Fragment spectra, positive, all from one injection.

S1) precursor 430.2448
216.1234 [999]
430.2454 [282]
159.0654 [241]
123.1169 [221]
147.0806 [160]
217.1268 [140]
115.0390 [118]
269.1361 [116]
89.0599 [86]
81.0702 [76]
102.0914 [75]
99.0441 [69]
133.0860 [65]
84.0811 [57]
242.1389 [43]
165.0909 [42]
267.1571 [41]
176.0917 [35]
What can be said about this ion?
Main product ions: 216.1234 C10H18NO4+, 159.0654 C7H11O4+, 147.0806 C10H11O+, 123.1169 C9H15+, 115.0390 C5H7O3+, 89.0599 C4H9O2+. Likely COC(=O)CCC(=O)OCCN1C(C)(C)CC(OC(=O)CCC(=O)OC)CC1(C)C (C21H35NO8, [M+H]+). Likely class: Carboxylic acids and derivatives. Confidence 0.76. RT = 2.6 min.
Structure candidates for C21H35NO8 [M+H]+, most likely first: COC(=O)CCC(=O)OCCN1C(C)(C)CC(OC(=O)CCC(=O)OC)CC1(C)C, p=0.76; other, p=0.24

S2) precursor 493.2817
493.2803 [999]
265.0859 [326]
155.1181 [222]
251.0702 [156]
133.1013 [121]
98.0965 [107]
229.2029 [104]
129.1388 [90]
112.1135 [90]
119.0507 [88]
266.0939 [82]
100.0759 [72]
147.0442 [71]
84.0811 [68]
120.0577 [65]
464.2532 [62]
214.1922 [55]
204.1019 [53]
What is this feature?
Fragments: 265.0859 C17H13O3+, 251.0702 C16H11O3+, 229.2029 C11H25N4O+, 155.1181 C8H15N2O+, 133.1013 C10H13+, 98.0965 C6H12N+. [M+H]+ of C28H36N4O4; a weak lead is O=C1C2c3cc(ccc3OC2c2ccc(O)cc2)C2CC(O)=NCCCN1CCCCNCCCN2 or something close to it. Confidence 0.51. RT = 2.6 min.
Structure candidates for C28H36N4O4 [M+H]+, most likely first: O=C1C2c3cc(ccc3OC2c2ccc(O)cc2)C2CC(O)=NCCCN1CCCCNCCCN2, p=0.35; O=C1CC2NCCCNCCCCN(CCCN1)C(=O)C=Cc1ccc(O)c(c1)Oc1ccc2cc1, p=0.12; O=C1CC2NCCCNCCCCN(CCCN1)C(=O)C1c3c(cccc32)OC1c1ccc(O)cc1, p=0.11; O=C1CC2NCCCCNCCCN(CCCN1)C(=O)C1c3cc2ccc3OC1c1ccc(O)cc1, p=0.06; other, p=0.36

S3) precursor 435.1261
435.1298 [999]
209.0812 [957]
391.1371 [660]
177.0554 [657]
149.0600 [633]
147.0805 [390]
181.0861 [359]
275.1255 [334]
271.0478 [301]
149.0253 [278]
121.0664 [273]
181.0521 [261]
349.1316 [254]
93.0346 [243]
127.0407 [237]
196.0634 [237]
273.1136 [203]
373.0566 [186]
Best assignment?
Precursor loses CO2 to 391.1371. No confident formula. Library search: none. RT = 2.6 min

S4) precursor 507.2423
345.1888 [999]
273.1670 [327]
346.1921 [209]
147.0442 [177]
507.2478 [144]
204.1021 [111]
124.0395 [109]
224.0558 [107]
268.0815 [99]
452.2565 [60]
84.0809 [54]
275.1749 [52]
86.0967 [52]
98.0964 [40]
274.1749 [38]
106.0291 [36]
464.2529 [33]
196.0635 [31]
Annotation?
Precursor loses C6H10O5 to 345.1888. Ion C21H40NaO12+, likely [M+Na]+ of C21H40O12; structure open. A better scan would help confirm this. Confidence 0.83. RT = 2.5 min

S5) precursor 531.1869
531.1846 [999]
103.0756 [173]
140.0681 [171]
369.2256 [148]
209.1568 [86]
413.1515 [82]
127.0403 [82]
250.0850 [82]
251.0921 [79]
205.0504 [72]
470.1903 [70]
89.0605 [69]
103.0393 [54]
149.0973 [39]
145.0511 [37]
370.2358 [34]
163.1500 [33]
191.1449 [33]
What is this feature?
Low-mass fragments fit 103.0756 C5H11O2+, 103.0393 C4H7O3+, 89.0605 C4H9O2+. Possible markers: 89.0605 (polyethylene glycol unit). No confident formula. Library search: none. RT = 2.6 min

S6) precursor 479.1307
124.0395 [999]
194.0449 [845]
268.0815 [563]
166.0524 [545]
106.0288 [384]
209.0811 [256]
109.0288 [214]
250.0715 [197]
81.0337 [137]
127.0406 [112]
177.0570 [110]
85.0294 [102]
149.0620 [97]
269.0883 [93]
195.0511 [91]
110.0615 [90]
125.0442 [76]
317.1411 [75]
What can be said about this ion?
Low-mass fragments fit 124.0395 C6H6NO2+, 109.0288 C6H5O2+, 81.0337 C5H5O+. No confident formula. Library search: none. RT = 2.6 min

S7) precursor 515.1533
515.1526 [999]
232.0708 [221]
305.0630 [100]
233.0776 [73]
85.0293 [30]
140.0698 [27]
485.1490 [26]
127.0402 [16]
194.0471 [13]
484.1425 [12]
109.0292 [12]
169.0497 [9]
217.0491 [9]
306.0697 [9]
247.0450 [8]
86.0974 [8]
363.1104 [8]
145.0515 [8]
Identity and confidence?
Ion C24H28NaO11+, likely [M+Na]+ of C24H28O11; structure open. Confidence 0.88. RT = 2.6 min.
Structure candidates for C24H28O11 [M+Na]+, most likely first: COc1cc(C=CCO)cc(OC)c1OC1OC(COC(=O)c2ccc(O)cc2)C(O)C(O)C1O (in silico), p=0.22; other, p=0.78

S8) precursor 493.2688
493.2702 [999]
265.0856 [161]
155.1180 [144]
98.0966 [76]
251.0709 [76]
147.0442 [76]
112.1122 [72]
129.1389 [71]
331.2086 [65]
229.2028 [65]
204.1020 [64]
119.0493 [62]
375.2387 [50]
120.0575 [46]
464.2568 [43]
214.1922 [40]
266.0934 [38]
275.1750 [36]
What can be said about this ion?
Low-mass fragments fit 155.1180 C8H15N2O+, 112.1122 C7H14N+, 98.0966 C6H12N+. No confident formula. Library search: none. RT = 2.5 min

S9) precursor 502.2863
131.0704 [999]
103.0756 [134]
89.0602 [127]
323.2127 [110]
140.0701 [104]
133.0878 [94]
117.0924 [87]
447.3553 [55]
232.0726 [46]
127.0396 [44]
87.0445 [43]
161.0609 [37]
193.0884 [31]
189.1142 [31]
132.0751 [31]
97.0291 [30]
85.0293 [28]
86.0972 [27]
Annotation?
Ion C21H44NO12+, likely [M+NH4]+ of C21H40O12; structure open. Confidence 0.86. RT = 2.5 min

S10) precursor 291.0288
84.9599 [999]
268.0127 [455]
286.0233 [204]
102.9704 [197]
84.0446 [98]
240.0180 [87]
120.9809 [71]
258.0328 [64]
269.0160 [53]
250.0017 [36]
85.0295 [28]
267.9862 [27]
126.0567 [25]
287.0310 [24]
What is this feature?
Probably not a sample metabolite as such: calcium adduct ion, CaC11H11N2O5+. Confidence 0.65. RT = 2.6 min

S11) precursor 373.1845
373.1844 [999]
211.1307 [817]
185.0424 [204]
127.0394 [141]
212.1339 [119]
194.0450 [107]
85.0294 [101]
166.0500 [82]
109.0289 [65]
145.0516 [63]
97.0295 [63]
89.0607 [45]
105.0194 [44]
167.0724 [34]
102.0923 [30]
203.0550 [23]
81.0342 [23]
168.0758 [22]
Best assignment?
Precursor loses C6H10O5 to 211.1307. Fragments: 211.1307 C10H20NaO3+, 185.0424 C6H10NaO5+, 127.0394 C6H7O3+, 85.0294 C4H5O2+. Best ion formula, uncertain: C16H30NaO8+. Confidence 0.63. RT = 2.6 min

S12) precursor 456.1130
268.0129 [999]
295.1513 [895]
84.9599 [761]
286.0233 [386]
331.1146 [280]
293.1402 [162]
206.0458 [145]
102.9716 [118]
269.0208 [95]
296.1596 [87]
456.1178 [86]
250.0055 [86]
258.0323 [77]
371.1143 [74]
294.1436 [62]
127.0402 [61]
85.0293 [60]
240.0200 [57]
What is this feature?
Best ion formula, uncertain: C17H23NNaO12+. This ion alone may not settle the call. Some main peaks are unassigned, so the spectrum may be mixed. RT = 2.5 min

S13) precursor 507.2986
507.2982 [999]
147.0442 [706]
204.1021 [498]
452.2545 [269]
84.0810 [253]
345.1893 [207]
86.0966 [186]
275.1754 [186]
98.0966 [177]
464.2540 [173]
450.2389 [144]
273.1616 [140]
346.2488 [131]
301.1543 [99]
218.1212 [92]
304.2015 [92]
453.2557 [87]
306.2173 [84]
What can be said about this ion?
Peaks explained: 452.2545 C26H34N3O4+, 275.1754 C16H23N2O2+, 204.1021 C12H14NO2+, 147.0442 C9H7O2+, 86.0966 C5H12N+, 84.0810 C5H10N+. Ion C29H39N4O4+, likely [M+H]+ of C29H38N4O4; structure open. Confidence 0.88. RT = 2.6 min

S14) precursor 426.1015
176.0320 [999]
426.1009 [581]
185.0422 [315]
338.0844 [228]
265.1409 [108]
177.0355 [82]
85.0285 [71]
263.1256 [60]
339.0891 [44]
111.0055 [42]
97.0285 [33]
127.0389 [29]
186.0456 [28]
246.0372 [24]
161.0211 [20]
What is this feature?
Fragment formulas: 338.0844 C13H17NNaO8+, 185.0422 C6H10NaO5+, 176.0320 C7H7NNaO3+, 85.0285 C4H5O2+. Ion C16H21NNaO11+, likely [M+Na]+ of C16H21NO11; structure open. Confidence 0.82. RT = 2.6 min

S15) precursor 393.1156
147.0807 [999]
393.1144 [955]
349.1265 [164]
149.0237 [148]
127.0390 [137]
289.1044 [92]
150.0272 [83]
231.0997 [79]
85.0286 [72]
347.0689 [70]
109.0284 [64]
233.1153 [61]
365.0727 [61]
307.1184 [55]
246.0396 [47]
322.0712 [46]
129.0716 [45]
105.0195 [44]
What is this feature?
Precursor loses CO2 to 349.1265. Best ion formula, uncertain: C17H22NaO9+. A better scan would help confirm this. Confidence 0.77. RT = 2.5 min

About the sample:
Organism: Zea mays with Bacillus subtilis
Mass spectrometer: Q-Exactive
Preparation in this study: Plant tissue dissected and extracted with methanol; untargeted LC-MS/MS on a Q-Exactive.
Sample: material: corn plant tissue; extract: methanol; treatment: Bacillus subtilis inoculation
Data set: Corn-Bacillus Interaction V
